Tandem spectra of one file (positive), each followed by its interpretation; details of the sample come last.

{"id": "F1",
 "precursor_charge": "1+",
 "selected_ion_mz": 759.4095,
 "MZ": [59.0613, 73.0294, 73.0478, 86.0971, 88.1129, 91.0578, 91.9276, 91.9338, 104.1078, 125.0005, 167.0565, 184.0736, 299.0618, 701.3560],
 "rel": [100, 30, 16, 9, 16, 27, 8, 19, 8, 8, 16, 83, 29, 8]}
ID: By mass alone: 104.1078 C5H14NO+, 88.1129 C5H14N+, 86.0971 C5H12N+, 73.0294 C3H5O2+, 59.0613 C2H7N2+. Retention time: 304 s.

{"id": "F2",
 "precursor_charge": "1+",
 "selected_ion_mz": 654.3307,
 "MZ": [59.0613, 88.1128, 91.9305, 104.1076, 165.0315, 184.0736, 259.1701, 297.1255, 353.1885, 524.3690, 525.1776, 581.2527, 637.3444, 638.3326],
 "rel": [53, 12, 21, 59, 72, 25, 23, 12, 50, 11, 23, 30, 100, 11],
 "annotation": ["", "", "", "", "C5H10O4P+", "", "C17H23O2+", "C15H22O4P+", "C19H30O4P+", "", "", "", "", ""]}
ID: Best ion formula, uncertain: C33H54NO8P2+. This scan alone may not settle the call. Retention time: 305 s.

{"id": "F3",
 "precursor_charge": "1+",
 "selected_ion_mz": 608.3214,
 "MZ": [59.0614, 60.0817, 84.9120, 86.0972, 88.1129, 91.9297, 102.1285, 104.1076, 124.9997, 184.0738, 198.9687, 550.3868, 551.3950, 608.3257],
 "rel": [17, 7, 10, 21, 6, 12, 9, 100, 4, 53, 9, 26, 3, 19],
 "annotation": ["", "C3H10N+", "", "C5H12N+", "C5H14N+", "", "C6H16N+", "C5H14NO+", "", "", "", "", "", "precursor"]}
ID: Best ion formula, uncertain: C28H51NO11P+. Retention time: 306 s.
Candidates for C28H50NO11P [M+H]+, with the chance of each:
- 27% 2-(prostaglandin G2)-glycero-3-phosphocholine, CCCCCC(C=CC1C2CC(OO2)C1CC=CCCCC(=O)OC(CO)COP(=O)([O-])OCC[N+](C)(C)C)OO
- 73% something else

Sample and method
Sample origin: Homo sapiens
Acquired on: Q-Exactive
Preparation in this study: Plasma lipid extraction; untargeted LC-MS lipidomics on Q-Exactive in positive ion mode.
Method: positive mode LC-MS, Q-Exactive
Material: plasma
Clinical group: normal control
Data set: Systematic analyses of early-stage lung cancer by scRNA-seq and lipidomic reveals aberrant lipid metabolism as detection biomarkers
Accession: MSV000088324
